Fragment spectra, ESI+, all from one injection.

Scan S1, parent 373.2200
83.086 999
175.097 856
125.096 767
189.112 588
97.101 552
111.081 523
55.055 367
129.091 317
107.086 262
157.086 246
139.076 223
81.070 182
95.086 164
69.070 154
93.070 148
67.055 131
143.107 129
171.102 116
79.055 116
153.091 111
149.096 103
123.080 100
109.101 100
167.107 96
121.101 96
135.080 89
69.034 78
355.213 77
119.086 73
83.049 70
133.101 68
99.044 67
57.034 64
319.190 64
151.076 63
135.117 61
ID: Tentative composition C19H33O7+. This scan alone may not settle the call. Eluted at 3.8 min.
Annotated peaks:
- 355.213 = C19H31O6+
- 319.190 = C19H27O4+
- 189.112 = C9H17O4+
- 175.097 = C8H15O4+
- 171.102 = C9H15O3+
- 167.107 = C10H15O2+
- 157.086 = C8H13O3+
- 153.091 = C9H13O2+
- 151.076 = C9H11O2+
- 149.096 = C10H13O+
- 143.107 = C8H15O2+
- 139.076 = C8H11O2+
- 135.117 = C10H15+
- 135.080 = C9H11O+
- 129.091 = C7H13O2+
- 119.086 = C9H11+
- 111.081 = C7H11O+
- 109.101 = C8H13+
- 107.086 = C8H11+
- 99.044 = C5H7O2+
- 97.101 = C7H13+
- 95.086 = C7H11+
- 93.070 = C7H9+
- 83.086 = C6H11+
- 83.049 = C5H7O+
- 81.070 = C6H9+
- 79.055 = C6H7+
- 69.070 = C5H9+
- 69.034 = C4H5O+
- 67.055 = C5H7+
- 57.034 = C3H5O+
- 55.055 = C4H7+

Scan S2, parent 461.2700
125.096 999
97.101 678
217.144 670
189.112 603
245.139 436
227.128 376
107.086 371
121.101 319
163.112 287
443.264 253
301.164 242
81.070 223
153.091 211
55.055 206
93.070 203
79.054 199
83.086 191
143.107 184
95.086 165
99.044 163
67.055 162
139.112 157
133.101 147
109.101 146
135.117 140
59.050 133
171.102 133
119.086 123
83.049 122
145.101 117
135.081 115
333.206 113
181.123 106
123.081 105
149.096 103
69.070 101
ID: Fragments with one fitting formula: 163.112 C11H15O+, 149.096 C10H13O+, 145.101 C11H13+, 143.107 C8H15O2+, 135.117 C10H15+, 119.086 C9H11+, 109.101 C8H13+, 107.086 C8H11+, 99.044 C5H7O2+, 97.101 C7H13+, 95.086 C7H11+, 93.070 C7H9+, 83.086 C6H11+, 83.049 C5H7O+, 81.070 C6H9+, 79.054 C6H7+, 69.070 C5H9+, 67.055 C5H7+, 59.050 C3H7O+, 55.055 C4H7+. Eluted at 3.8 min.

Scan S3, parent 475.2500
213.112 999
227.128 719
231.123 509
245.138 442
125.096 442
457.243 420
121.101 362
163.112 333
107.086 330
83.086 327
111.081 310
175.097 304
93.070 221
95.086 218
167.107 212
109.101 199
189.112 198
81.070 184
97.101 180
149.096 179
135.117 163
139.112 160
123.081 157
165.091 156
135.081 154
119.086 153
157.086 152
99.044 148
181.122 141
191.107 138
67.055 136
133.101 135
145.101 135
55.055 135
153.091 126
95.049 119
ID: Candidate ion formulas, none certain: C27H39O5S+ 0.52; C30H35O5+ 0.41. Assuming C27H39O5S+: fragments: 457.243 C27H37O4S+, 245.138 C12H21O5+, 231.123 C11H19O5+, 227.128 C12H19O4+, 213.112 C11H17O4+, 191.107 C12H15O2+, 189.112 C9H17O4+, 181.122 C11H17O2+, 175.097 C8H15O4+, 167.107 C10H15O2+, 165.091 C10H13O2+, 163.112 C11H15O+, 157.086 C8H13O3+, 153.091 C9H13O2+, 149.096 C10H13O+, 145.101 C11H13+, 139.112 C9H15O+, 135.117 C10H15+, 135.081 C9H11O+, 119.086 C9H11+, 111.081 C7H11O+, 109.101 C8H13+, 107.086 C8H11+, 99.044 C5H7O2+, 97.101 C7H13+, 95.086 C7H11+, 95.049 C6H7O+, 93.070 C7H9+, 83.086 C6H11+, 81.070 C6H9+, 67.055 C5H7+, 55.055 C4H7+. Eluted at 3.8 min.

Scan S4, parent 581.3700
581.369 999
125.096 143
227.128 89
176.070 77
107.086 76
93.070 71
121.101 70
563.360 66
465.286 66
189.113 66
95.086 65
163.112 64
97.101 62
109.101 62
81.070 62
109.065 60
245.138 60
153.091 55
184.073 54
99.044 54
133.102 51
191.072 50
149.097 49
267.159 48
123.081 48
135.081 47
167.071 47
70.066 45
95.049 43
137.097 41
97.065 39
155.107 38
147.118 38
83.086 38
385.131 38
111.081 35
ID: Losses from the precursor: H2O to 563.360. Fragments with one fitting formula: 167.071 C9H11O3+, 163.112 C11H15O+, 155.107 C9H15O2+, 149.097 C10H13O+, 147.118 C11H15+, 137.097 C9H13O+, 135.081 C9H11O+, 111.081 C7H11O+, 109.101 C8H13+, 109.065 C7H9O+, 107.086 C8H11+, 99.044 C5H7O2+, 97.101 C7H13+, 97.065 C6H9O+, 95.086 C7H11+, 95.049 C6H7O+, 93.070 C7H9+, 83.086 C6H11+, 81.070 C6H9+, 70.066 C4H8N+. Candidate ion formulas, none certain: C33H49N4O5+ 0.19. Eluted at 3.8 min.

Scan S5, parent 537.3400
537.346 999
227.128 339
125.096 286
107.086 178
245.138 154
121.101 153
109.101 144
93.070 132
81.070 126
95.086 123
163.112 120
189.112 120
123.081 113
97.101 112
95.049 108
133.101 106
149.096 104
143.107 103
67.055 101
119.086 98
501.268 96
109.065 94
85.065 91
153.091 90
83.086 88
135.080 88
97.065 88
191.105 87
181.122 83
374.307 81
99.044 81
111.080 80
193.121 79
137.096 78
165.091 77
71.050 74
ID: Fragments with one fitting formula: 143.107 C8H15O2+, 119.086 C9H11+, 109.101 C8H13+, 109.065 C7H9O+, 107.086 C8H11+, 99.044 C5H7O2+, 97.101 C7H13+, 97.065 C6H9O+, 95.086 C7H11+, 95.049 C6H7O+, 93.070 C7H9+, 85.065 C5H9O+, 83.086 C6H11+, 81.070 C6H9+, 71.050 C4H7O+, 67.055 C5H7+. Eluted at 3.8 min.

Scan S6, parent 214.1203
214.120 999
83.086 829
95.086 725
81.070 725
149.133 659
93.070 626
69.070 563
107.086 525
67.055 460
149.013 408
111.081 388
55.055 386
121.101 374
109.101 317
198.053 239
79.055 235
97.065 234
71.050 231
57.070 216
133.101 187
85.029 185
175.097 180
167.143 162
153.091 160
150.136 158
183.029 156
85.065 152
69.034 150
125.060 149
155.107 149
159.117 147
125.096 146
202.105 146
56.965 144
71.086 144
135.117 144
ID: Tentative composition C12H17NNaO+. This ion alone may not settle the call. Eluted at 3.9 min.
Annotated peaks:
- 214.120 = precursor
- 159.117 = C12H15+
- 149.133 = C11H17+
- 135.117 = C10H15+
- 111.081 = C7H11O+
- 109.101 = C8H13+
- 107.086 = C8H11+
- 97.065 = C6H9O+
- 95.086 = C7H11+
- 93.070 = C7H9+
- 85.065 = C5H9O+
- 83.086 = C6H11+
- 81.070 = C6H9+
- 79.055 = C6H7+
- 71.086 = C5H11+
- 71.050 = C4H7O+
- 69.070 = C5H9+
- 69.034 = C4H5O+
- 67.055 = C5H7+
- 57.070 = C4H9+
- 55.055 = C4H7+

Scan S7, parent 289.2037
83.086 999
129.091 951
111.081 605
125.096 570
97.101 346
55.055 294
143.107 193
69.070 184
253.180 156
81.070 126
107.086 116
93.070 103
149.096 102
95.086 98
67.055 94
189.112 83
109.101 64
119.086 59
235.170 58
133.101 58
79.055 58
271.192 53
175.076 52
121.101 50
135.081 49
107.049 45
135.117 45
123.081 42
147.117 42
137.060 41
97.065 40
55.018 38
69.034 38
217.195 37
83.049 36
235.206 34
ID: Fragments with one fitting formula: 111.081 C7H11O+, 109.101 C8H13+, 97.101 C7H13+, 95.086 C7H11+, 83.086 C6H11+, 81.070 C6H9+, 79.055 C6H7+, 69.070 C5H9+, 67.055 C5H7+, 55.055 C4H7+. Eluted at 3.9 min.

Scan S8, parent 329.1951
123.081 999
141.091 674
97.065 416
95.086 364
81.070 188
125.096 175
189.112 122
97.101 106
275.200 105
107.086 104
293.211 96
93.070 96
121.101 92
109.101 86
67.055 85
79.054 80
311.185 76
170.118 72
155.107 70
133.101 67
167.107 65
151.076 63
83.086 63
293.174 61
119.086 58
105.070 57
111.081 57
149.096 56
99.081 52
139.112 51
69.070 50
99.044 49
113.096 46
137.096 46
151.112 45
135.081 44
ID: Likely formula C17H28O6 ([M+H]+, ion C17H29O6+). Eluted at 3.9 min.
Annotated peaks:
- 311.185 = C17H27O5+
- 293.174 = C17H25O4+
- 189.112 = C9H17O4+
- 167.107 = C10H15O2+
- 155.107 = C9H15O2+
- 151.112 = C10H15O+
- 151.076 = C9H11O2+
- 149.096 = C10H13O+
- 141.091 = C8H13O2+
- 139.112 = C9H15O+
- 137.096 = C9H13O+
- 135.081 = C9H11O+
- 119.086 = C9H11+
- 113.096 = C7H13O+
- 111.081 = C7H11O+
- 109.101 = C8H13+
- 107.086 = C8H11+
- 105.070 = C8H9+
- 99.081 = C6H11O+
- 99.044 = C5H7O2+
- 97.101 = C7H13+
- 97.065 = C6H9O+
- 95.086 = C7H11+
- 93.070 = C7H9+
- 83.086 = C6H11+
- 81.070 = C6H9+
- 79.054 = C6H7+
- 69.070 = C5H9+
- 67.055 = C5H7+

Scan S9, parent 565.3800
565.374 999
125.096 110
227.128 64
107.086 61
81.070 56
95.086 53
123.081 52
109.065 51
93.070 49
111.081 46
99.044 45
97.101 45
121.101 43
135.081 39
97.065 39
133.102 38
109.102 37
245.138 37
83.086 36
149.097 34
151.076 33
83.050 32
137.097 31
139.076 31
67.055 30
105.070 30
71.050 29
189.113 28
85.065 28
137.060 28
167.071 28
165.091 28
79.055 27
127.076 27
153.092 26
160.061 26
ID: Fragments with one fitting formula: 167.071 C9H11O3+, 149.097 C10H13O+, 139.076 C8H11O2+, 137.097 C9H13O+, 137.060 C8H9O2+, 135.081 C9H11O+, 127.076 C7H11O2+, 111.081 C7H11O+, 109.102 C8H13+, 109.065 C7H9O+, 107.086 C8H11+, 105.070 C8H9+, 97.101 C7H13+, 95.086 C7H11+, 93.070 C7H9+, 85.065 C5H9O+, 83.086 C6H11+, 83.050 C5H7O+, 81.070 C6H9+, 79.055 C6H7+, 71.050 C4H7O+, 67.055 C5H7+. Eluted at 4.0 min.

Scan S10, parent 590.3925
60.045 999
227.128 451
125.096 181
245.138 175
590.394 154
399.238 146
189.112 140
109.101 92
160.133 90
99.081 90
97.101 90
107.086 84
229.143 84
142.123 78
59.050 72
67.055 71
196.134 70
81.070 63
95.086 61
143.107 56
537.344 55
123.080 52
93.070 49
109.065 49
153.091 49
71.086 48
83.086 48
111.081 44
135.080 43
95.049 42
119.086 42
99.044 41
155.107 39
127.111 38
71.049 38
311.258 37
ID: Tentative composition C30H56NO10+. This ion alone may not settle the call. Eluted at 4.0 min.
Annotated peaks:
- 590.394 = precursor
- 537.344 = C30H49O8+
- 399.238 = C21H35O7+
- 245.138 = C12H21O5+
- 229.143 = C12H21O4+
- 227.128 = C12H19O4+
- 196.134 = C11H18NO2+
- 189.112 = C9H17O4+
- 160.133 = C8H18NO2+
- 153.091 = C9H13O2+
- 143.107 = C8H15O2+
- 142.123 = C8H16NO+
- 135.080 = C9H11O+
- 119.086 = C9H11+
- 111.081 = C7H11O+
- 109.101 = C8H13+
- 109.065 = C7H9O+
- 107.086 = C8H11+
- 99.081 = C6H11O+
- 99.044 = C5H7O2+
- 97.101 = C7H13+
- 95.086 = C7H11+
- 95.049 = C6H7O+
- 93.070 = C7H9+
- 83.086 = C6H11+
- 81.070 = C6H9+
- 71.086 = C5H11+
- 67.055 = C5H7+
- 60.045 = C2H6NO+
- 59.050 = C3H7O+

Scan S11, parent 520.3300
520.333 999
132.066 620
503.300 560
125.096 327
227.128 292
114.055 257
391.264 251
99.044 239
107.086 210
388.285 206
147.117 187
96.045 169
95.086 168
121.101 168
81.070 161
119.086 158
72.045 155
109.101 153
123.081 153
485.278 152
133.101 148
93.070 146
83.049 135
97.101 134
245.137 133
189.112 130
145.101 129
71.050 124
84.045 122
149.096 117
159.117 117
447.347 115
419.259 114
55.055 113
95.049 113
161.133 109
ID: Fragments with one fitting formula: 161.133 C12H17+, 159.117 C12H15+, 149.096 C10H13O+, 147.117 C11H15+, 145.101 C11H13+, 132.066 C5H10NO3+, 119.086 C9H11+, 114.055 C5H8NO2+, 109.101 C8H13+, 107.086 C8H11+, 99.044 C5H7O2+, 97.101 C7H13+, 96.045 C5H6NO+, 95.086 C7H11+, 95.049 C6H7O+, 93.070 C7H9+, 84.045 C4H6NO+, 83.049 C5H7O+, 81.070 C6H9+, 72.045 C3H6NO+, 71.050 C4H7O+, 55.055 C4H7+. Eluted at 4.1 min.

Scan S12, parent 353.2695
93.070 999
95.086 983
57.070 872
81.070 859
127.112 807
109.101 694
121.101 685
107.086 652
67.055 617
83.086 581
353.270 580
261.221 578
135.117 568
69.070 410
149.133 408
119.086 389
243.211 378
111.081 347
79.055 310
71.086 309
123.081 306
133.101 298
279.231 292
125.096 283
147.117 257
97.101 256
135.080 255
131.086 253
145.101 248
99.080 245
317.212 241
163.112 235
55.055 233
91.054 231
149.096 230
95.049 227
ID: A weak lead: MG 18:3, C21H36O4, [M+H]+. Eluted at 4.3 min.
Annotated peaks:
- 353.270 = precursor
- 279.231 = C18H31O2+
- 261.221 = C18H29O+
- 243.211 = C18H27+
- 163.112 = C11H15O+
- 149.133 = C11H17+
- 149.096 = C10H13O+
- 147.117 = C11H15+
- 145.101 = C11H13+
- 135.117 = C10H15+
- 135.080 = C9H11O+
- 131.086 = C10H11+
- 127.112 = C8H15O+
- 119.086 = C9H11+
- 111.081 = C7H11O+
- 109.101 = C8H13+
- 107.086 = C8H11+
- 99.080 = C6H11O+
- 97.101 = C7H13+
- 95.086 = C7H11+
- 95.049 = C6H7O+
- 93.070 = C7H9+
- 91.054 = C7H7+
- 83.086 = C6H11+
- 81.070 = C6H9+
- 79.055 = C6H7+
- 71.086 = C5H11+
- 69.070 = C5H9+
- 67.055 = C5H7+
- 57.070 = C4H9+
- 55.055 = C4H7+

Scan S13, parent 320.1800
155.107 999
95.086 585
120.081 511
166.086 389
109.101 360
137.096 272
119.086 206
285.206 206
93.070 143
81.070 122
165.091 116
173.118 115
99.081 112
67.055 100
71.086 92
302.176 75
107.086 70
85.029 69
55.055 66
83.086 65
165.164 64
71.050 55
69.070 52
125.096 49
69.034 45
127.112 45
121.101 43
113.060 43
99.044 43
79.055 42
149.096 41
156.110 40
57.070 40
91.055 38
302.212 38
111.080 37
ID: Fragments with one fitting formula: 173.118 C9H17O3+, 165.164 C12H21+, 155.107 C9H15O2+, 137.096 C9H13O+, 120.081 C8H10N+, 119.086 C9H11+, 109.101 C8H13+, 107.086 C8H11+, 99.081 C6H11O+, 95.086 C7H11+, 93.070 C7H9+, 85.029 C4H5O2+, 83.086 C6H11+, 81.070 C6H9+, 71.086 C5H11+, 71.050 C4H7O+, 69.070 C5H9+, 67.055 C5H7+, 55.055 C4H7+. Eluted at 4.3 min.

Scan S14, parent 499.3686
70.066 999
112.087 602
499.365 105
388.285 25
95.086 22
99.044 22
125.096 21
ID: Fragments with one fitting formula: 112.087 C5H10N3+, 70.066 C4H8N+. Eluted at 4.3 min.

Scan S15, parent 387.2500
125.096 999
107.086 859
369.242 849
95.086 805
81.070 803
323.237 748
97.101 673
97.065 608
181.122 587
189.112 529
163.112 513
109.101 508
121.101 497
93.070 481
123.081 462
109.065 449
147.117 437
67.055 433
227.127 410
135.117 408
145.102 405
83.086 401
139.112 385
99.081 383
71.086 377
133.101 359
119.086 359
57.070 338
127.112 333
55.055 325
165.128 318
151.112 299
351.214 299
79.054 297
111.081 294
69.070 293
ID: Tentative composition C22H36NaO4+. Eluted at 4.5 min.
Annotated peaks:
- 369.242 = C22H34NaO3+
- 227.127 = C12H19O4+
- 189.112 = C9H17O4+
- 181.122 = C11H17O2+
- 165.128 = C11H17O+
- 163.112 = C11H15O+
- 151.112 = C10H15O+
- 147.117 = C11H15+
- 145.102 = C11H13+
- 139.112 = C9H15O+
- 135.117 = C10H15+
- 127.112 = C8H15O+
- 119.086 = C9H11+
- 111.081 = C7H11O+
- 109.101 = C8H13+
- 109.065 = C7H9O+
- 107.086 = C8H11+
- 99.081 = C6H11O+
- 97.101 = C7H13+
- 97.065 = C6H9O+
- 95.086 = C7H11+
- 93.070 = C7H9+
- 83.086 = C6H11+
- 81.070 = C6H9+
- 79.054 = C6H7+
- 71.086 = C5H11+
- 69.070 = C5H9+
- 67.055 = C5H7+
- 57.070 = C4H9+
- 55.055 = C4H7+

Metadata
Organism: Homo sapiens
Mass spectrometer: Q Exactive
Study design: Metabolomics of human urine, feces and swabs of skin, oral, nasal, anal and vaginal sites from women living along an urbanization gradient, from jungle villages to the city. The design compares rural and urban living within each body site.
This injection: material: feces; extract: ethanol-water (9:1); method: C18 positive ESI, Q Exactive; clinical group: healthy
Data set: Amerindians UrbanizationGradient
